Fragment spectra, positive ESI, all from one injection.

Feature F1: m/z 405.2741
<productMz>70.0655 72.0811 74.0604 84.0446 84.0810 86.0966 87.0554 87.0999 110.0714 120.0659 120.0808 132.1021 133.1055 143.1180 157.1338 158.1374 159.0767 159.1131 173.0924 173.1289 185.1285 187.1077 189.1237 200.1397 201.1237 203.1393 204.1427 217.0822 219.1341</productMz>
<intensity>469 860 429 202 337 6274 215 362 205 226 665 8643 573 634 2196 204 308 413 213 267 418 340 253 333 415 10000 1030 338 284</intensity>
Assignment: The ion at 203.1393 would be the monomer if this is a proton-bound dimer. Small ions: 157.1338 C8H17N2O+, 86.0966 C5H12N+, 72.0811 C4H10N+. Possible markers: 86.0966 (leucine or isoleucine immonium). Formula candidates: C23H37N2O4+, score 0.34. It comes off at 40 s.

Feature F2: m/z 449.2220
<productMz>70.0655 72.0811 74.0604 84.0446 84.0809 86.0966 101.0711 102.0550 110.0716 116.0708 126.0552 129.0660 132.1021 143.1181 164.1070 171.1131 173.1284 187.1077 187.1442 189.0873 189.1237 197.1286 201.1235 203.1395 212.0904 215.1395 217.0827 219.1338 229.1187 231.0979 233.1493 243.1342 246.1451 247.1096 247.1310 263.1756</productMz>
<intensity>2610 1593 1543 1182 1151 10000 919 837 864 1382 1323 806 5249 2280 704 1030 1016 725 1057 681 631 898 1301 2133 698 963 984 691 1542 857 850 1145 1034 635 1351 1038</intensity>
<annotation>"C4H8N+" "C4H10N+" "C3H8NO+" "C4H6NO+" "C5H10N+" "C5H12N+" "C4H9N2O+" "C4H8NO2+" "C5H8N3+" "C5H10NO2+" "C6H8NO2+" "C5H9N2O2+" "C6H14NO2+" "C7H15N2O+" "C10H14NO+" "C8H15N2O2+" "C8H17N2O2+" "C8H15N2O3+" "C9H19N2O2+" "C7H13N2O4+" "C8H17N2O3+" "C10H17N2O2+" "C9H17N2O3+" "C9H19N2O3+" "" "C10H19N2O3+" "C8H13N2O5+" "C9H19N2O4+" "C10H17N2O4+" "C9H15N2O5+" "C10H21N2O4+" "C11H19N2O4+" "C10H20N3O4+" "" "" "C15H23N2O2+"</annotation>
Assignment: C18H33N4O9+; most likely C18H32N4O9 as [M+H]+. No structure assigned. A better scan would help confirm this. Confidence 0.70. It comes off at 40 s.

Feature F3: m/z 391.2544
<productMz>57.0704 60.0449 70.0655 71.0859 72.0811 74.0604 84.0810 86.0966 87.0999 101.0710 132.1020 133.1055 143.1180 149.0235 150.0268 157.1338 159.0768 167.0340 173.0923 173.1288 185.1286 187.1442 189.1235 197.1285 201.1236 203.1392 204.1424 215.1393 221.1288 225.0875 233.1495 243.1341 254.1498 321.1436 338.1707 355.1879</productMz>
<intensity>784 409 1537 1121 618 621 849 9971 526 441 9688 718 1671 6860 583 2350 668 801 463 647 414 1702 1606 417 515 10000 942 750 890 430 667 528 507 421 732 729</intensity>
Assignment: Small ions: 159.0768 C6H11N2O3+, 157.1338 C8H17N2O+, 86.0966 C5H12N+, 84.0810 C5H10N+, 74.0604 C3H8NO+, 72.0811 C4H10N+, 71.0859 C5H11+, 70.0655 C4H8N+, 57.0704 C4H9+. Possible markers: 86.0966 (leucine or isoleucine immonium), 70.0655 (proline immonium). Formula candidates: C17H35N4O6+, score 0.12. It comes off at 41 s.

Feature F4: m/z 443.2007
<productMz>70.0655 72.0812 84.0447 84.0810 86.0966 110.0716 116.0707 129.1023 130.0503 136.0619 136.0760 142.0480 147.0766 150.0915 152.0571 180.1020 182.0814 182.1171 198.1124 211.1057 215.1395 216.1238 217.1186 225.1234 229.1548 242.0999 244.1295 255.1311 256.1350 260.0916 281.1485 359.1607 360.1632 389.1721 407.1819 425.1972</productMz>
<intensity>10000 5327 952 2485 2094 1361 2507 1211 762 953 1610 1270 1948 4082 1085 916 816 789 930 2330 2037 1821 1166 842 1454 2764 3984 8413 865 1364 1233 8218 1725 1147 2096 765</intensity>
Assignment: Losses from the precursor: C6H10O5 to 281.1485. Small ions: 147.0766 C5H11N2O3+, 136.0760 C8H10NO+, 130.0503 C5H8NO3+, 116.0707 C5H10NO2+, 86.0966 C5H12N+, 84.0810 C5H10N+, 84.0447 C4H6NO+, 72.0812 C4H10N+, 70.0655 C4H8N+. Possible markers: 136.0760 (tyrosine immonium), 86.0966 (leucine or isoleucine immonium), 84.0810 (lysine or pipecolate immonium). Formula candidates: C19H28N6NaO5+, score 0.38. It comes off at 41 s.

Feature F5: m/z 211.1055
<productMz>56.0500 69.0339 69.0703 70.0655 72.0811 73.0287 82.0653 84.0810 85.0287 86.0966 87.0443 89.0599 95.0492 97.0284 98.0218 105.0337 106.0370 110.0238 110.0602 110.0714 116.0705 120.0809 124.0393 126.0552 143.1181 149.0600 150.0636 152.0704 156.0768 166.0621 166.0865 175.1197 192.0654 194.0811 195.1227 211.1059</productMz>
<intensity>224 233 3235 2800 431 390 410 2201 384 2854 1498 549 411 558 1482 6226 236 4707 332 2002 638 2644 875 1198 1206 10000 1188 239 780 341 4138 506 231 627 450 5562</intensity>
<annotation>"" "" "C5H9+" "C4H8N+" "C4H10N+" "" "C5H8N+" "C5H10N+" "" "C5H12N+" "C4H7O2+" "C4H9O2+" "C6H7O+" "C5H5O2+" "C2H5NNaO2+" "C7H5O+" "" "C5H4NO2+" "" "" "C5H10NO2+" "" "C6H6NO2+" "C6H8NO2+" "C7H15N2O+" "" "" "" "" "" "" "" "" "" "" "C8H16N2NaO3+ precursor"</annotation>
Assignment: C8H16N2NaO3+; most likely C8H16N2O3 as [M+Na]+. No structure assigned. Likely class: Carboxylic acids and derivatives. A better scan would help confirm this. Confidence 0.72. It comes off at 42 s.

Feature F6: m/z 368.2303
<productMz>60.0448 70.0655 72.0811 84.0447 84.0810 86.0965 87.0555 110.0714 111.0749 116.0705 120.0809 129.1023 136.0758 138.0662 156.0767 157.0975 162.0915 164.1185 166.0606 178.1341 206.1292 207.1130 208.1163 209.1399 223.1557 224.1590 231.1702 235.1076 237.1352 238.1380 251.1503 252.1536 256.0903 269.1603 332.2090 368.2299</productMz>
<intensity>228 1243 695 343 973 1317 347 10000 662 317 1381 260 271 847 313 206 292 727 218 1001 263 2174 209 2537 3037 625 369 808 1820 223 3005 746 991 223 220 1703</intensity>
<annotation>"" "C4H8N+" "C4H10N+" "" "C5H10N+" "C5H12N+" "" "C5H8N3+" "" "" "" "" "" "C6H8N3O+" "" "" "" "C9H14N3+" "" "C10H16N3+" "" "C11H15N2O2+" "" "C10H17N4O+" "C11H19N4O+" "" "" "C12H15N2O3+" "C11H17N4O2+" "" "C12H19N4O2+" "" "" "" "" "C17H30N5O4+ precursor"</annotation>
Assignment: Tentatively CC(C)CC(N)C(=O)NC(Cc1cnc[nH]1)C(=O)NC(C(=O)O)C(C)C or a related isomer (C17H29N5O4, [M+H]+). Confidence 0.51. It comes off at 44 s.

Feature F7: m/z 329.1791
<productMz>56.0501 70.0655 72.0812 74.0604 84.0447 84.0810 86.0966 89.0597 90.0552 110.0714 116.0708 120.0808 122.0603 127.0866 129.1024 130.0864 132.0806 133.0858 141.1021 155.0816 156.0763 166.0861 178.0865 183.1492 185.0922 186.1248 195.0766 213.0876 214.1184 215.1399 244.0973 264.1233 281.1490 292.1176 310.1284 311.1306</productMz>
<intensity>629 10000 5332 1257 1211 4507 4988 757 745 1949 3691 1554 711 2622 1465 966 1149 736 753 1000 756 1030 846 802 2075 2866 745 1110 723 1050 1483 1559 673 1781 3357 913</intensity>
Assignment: Small ions: 132.0806 C9H10N+, 130.0864 C6H12NO2+, 122.0603 C7H8NO+, 116.0708 C5H10NO2+, 110.0714 C5H8N3+, 90.0552 C3H8NO2+, 89.0597 C4H9O2+, 86.0966 C5H12N+, 84.0810 C5H10N+, 84.0447 C4H6NO+, 74.0604 C3H8NO+, 72.0812 C4H10N+, 70.0655 C4H8N+, 56.0501 C3H6N+. Possible markers: 110.0714 (histidine immonium), 86.0966 (leucine or isoleucine immonium), 84.0810 (lysine or pipecolate immonium). It comes off at 44 s.

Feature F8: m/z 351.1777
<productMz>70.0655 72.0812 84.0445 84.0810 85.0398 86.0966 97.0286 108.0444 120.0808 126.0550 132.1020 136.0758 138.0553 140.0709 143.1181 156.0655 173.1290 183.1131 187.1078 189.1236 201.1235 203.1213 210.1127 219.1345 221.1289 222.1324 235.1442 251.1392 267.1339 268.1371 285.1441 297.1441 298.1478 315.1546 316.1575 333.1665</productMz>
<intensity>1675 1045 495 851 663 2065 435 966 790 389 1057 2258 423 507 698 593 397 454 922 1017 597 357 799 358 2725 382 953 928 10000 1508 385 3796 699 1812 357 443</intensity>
<annotation>"C4H8N+" "C4H10N+" "C4H6NO+" "C5H10N+" "C3H5N2O+" "C5H12N+" "C5H5O2+" "C6H6NO+" "" "" "C6H14NO2+" "C8H10NO+" "C7H8NO2+" "C7H10NO2+" "C7H15N2O+" "C7H10NO3+" "" "C9H15N2O2+" "C8H15N2O3+" "C8H17N2O3+" "C9H17N2O3+" "" "C11H16NO3+" "" "C12H17N2O2+" "" "C13H19N2O2+" "C13H19N2O3+" "C13H19N2O4+" "" "" "C14H21N2O5+" "" "C14H23N2O6+" "" "C14H25N2O7+"</annotation>
Assignment: C14H27N2O8+; most likely C14H26N2O8 as [M+H]+. No structure assigned. Likely class: Carboxylic acids and derivatives. Confidence 0.88. It comes off at 45 s.
Possible structures for C14H26N2O8 [M+H]+ (probability): CC(C)CC(NC(=O)CNCC(=O)C(O)C(O)C(O)CO)C(=O)O (in silico), p=0.10; CCC(C)C(NC(=O)CNCC(=O)C(O)C(O)C(O)CO)C(=O)O (in silico), p=0.03; none of these, p=0.87

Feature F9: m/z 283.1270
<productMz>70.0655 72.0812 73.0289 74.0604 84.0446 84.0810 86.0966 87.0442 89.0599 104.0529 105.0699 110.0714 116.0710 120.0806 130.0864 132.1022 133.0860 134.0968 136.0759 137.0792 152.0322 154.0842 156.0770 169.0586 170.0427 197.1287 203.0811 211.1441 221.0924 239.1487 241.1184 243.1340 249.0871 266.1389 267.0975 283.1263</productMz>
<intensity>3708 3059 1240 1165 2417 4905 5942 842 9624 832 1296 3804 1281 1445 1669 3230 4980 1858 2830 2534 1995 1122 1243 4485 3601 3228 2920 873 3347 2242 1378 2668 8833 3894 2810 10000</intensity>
<annotation>"C4H8N+" "C4H10N+" "C3H5O2+" "C3H8NO+" "C4H6NO+" "C5H10N+" "C5H12N+" "C4H7O2+" "C4H9O2+" "" "C8H9+" "" "C5H10NO2+" "" "C6H12NO2+" "C6H14NO2+" "C6H13O3+" "C9H12N+" "C8H10NO+" "" "C5H7NNaO3+" "C6H13NNaO2+" "" "C5H10N2NaO3+" "C5H9NNaO4+" "C10H17N2O2+" "" "" "" "" "C11H17N2O4+" "C11H19N2O4+" "" "" "" "C11H20N2NaO5+ precursor"</annotation>
Assignment: C11H20N2NaO5+; most likely C11H20N2O5 as [M+Na]+. No structure assigned. Likely class: Carboxylic acids and derivatives. Confidence 0.89. It comes off at 46 s.

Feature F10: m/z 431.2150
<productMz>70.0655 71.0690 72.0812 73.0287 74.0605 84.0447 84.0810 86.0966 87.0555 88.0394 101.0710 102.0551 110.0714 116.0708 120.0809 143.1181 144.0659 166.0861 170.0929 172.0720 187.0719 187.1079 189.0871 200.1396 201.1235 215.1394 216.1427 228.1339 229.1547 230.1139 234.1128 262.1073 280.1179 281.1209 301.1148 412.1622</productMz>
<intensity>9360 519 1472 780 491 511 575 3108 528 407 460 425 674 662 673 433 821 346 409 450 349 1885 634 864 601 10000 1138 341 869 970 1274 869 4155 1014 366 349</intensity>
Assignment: Small ions: 144.0659 C6H10NO3+, 116.0708 C5H10NO2+, 110.0714 C5H8N3+, 87.0555 C3H7N2O+, 86.0966 C5H12N+, 84.0810 C5H10N+, 84.0447 C4H6NO+, 73.0287 C3H5O2+, 72.0812 C4H10N+, 70.0655 C4H8N+. Possible markers: 86.0966 (leucine or isoleucine immonium), 70.0655 (proline immonium). It comes off at 48 s.

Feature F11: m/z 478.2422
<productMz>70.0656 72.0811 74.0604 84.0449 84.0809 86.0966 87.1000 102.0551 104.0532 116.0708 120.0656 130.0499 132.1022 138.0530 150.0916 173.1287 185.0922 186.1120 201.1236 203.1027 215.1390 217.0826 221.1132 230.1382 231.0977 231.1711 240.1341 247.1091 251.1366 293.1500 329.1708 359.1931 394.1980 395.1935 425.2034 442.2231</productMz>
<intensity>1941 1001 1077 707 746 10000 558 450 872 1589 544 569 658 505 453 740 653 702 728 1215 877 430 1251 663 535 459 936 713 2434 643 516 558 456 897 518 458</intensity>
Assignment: Small ions: 132.1022 C6H14NO2+, 130.0499 C5H8NO3+, 116.0708 C5H10NO2+, 86.0966 C5H12N+, 84.0809 C5H10N+, 84.0449 C4H6NO+, 74.0604 C3H8NO+, 72.0811 C4H10N+, 70.0656 C4H8N+. Possible markers: 86.0966 (leucine or isoleucine immonium), 70.0656 (proline immonium). It comes off at 48 s.

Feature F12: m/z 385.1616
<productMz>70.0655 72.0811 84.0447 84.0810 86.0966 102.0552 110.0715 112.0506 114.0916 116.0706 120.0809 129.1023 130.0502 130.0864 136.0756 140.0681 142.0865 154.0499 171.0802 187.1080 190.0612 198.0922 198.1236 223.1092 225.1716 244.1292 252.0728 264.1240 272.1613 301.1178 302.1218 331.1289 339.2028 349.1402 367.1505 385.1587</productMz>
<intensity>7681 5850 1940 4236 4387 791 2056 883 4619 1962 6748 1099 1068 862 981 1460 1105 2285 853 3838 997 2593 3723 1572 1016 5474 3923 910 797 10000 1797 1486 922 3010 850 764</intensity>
<annotation>"C4H8N+" "C4H10N+" "C4H6NO+" "C5H10N+" "C5H12N+" "C4H8NO2+" "" "" "C6H12NO+" "C5H10NO2+" "" "C6H13N2O+" "C5H8NO3+" "C6H12NO2+" "C8H10NO+" "" "C7H12NO2+" "C7H8NO3+" "C12H11O+" "C8H15N2O3+" "" "C13H12NO+" "" "C11H15N2O3+" "" "" "C8H14NO8+" "C14H18NO4+" "" "C16H17N2O4+" "" "C17H19N2O5+" "" "C17H21N2O6+" "C17H23N2O7+" "C17H25N2O8+ precursor"</annotation>
Assignment: Best ion formula, uncertain: C17H25N2O8+. A better scan would help confirm this. Confidence 0.68. It comes off at 49 s.

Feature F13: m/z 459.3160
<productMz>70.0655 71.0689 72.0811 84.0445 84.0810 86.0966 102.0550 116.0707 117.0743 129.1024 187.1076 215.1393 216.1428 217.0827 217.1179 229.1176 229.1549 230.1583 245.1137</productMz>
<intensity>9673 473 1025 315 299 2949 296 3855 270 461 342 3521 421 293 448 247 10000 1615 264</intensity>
<annotation>"C4H8N+" "" "C4H10N+" "" "" "C5H12N+" "" "C5H10NO2+" "" "C6H13N2O+" "" "C10H19N2O3+" "" "" "C9H17N2O4+" "" "C11H21N2O3+" "" ""</annotation>
Assignment: Best ion formula, uncertain: C22H43N4O6+. The call may need more than this one scan. Confidence 0.57. It comes off at 49 s.

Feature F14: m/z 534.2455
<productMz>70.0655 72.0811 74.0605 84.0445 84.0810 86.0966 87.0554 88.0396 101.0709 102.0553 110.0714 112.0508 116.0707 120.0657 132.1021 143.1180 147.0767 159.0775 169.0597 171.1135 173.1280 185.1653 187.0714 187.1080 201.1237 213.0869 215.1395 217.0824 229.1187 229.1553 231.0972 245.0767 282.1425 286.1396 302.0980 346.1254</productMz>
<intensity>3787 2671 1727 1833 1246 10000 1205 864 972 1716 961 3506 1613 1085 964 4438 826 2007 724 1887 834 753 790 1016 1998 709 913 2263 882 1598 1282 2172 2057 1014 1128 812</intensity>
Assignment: Small ions: 147.0767 C5H11N2O3+, 132.1021 C6H14NO2+, 116.0707 C5H10NO2+, 110.0714 C5H8N3+, 102.0553 C4H8NO2+, 101.0709 C4H9N2O+, 88.0396 C3H6NO2+, 87.0554 C3H7N2O+, 86.0966 C5H12N+, 84.0810 C5H10N+, 84.0445 C4H6NO+, 74.0605 C3H8NO+, 72.0811 C4H10N+, 70.0655 C4H8N+. Possible markers: 86.0966 (leucine or isoleucine immonium), 84.0445 (glutamate or glutamine fragment), 70.0655 (proline immonium). It comes off at 51 s.

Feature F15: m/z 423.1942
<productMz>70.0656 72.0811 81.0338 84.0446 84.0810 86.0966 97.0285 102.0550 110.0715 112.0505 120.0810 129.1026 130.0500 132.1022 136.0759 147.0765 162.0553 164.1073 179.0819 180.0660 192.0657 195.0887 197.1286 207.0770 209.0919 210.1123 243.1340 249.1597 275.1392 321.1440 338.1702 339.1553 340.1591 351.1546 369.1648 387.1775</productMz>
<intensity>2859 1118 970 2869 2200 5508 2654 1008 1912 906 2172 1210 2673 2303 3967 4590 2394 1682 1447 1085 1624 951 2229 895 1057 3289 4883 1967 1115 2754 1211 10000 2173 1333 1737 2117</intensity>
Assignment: Small ions: 164.1073 C10H14NO+, 147.0765 C5H11N2O3+, 136.0759 C8H10NO+, 132.1022 C6H14NO2+, 130.0500 C5H8NO3+, 129.1026 C6H13N2O+, 112.0505 C4H6N3O+, 110.0715 C5H8N3+, 102.0550 C4H8NO2+, 97.0285 C5H5O2+, 86.0966 C5H12N+, 84.0810 C5H10N+, 84.0446 C4H6NO+, 81.0338 C5H5O+, 72.0811 C4H10N+, 70.0656 C4H8N+. Possible markers: 136.0759 (tyrosine immonium), 110.0715 (histidine immonium), 86.0966 (leucine or isoleucine immonium). It comes off at 51 s.

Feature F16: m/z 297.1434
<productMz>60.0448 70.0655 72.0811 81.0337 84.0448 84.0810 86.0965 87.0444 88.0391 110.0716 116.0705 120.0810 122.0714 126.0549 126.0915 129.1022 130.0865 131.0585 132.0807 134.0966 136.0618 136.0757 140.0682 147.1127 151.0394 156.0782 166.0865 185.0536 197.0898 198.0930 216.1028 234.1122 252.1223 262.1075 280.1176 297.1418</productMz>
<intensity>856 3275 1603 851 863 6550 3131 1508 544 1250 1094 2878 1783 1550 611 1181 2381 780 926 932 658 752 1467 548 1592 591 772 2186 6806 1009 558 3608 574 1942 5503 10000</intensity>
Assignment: Losses from the precursor: NH3 to 280.1176, H2O + NH3 to 262.1075. Small ions: 147.1127 C6H15N2O2+, 134.0966 C9H12N+, 132.0807 C9H10N+, 130.0865 C6H12NO2+, 122.0714 C6H8N3+, 116.0705 C5H10NO2+, 88.0391 C3H6NO2+, 87.0444 C4H7O2+, 86.0965 C5H12N+, 84.0810 C5H10N+, 84.0448 C4H6NO+, 81.0337 C5H5O+, 72.0811 C4H10N+, 70.0655 C4H8N+, 60.0448 C2H6NO+. Possible markers: 86.0965 (leucine or isoleucine immonium), 84.0810 (lysine or pipecolate immonium), 70.0655 (proline immonium). It comes off at 52 s.

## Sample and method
Organism or sample type: Mus musculus
MS platform: QExactive
Preparation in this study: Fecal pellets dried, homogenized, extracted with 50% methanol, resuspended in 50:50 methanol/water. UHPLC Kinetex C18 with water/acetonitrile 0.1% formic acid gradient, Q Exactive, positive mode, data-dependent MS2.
Strain: DBA/2J
Time: 1 week
Material: feces
Project: Mouse Paroxetine administration
Tags: fecal metabolome, paroxetine, mouse
MassIVE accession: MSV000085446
